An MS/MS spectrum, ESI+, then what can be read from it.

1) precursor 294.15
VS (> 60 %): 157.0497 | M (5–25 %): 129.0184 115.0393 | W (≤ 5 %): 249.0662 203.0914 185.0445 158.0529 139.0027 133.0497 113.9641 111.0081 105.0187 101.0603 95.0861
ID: Small ions: 115.0393 C5H7O3+. Formula: undetermined. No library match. Observed at 48.3 min.

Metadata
Source: Aspergillus terreus
MS platform: Q Exactive
Data set: FAC-MS A terreus
Accession: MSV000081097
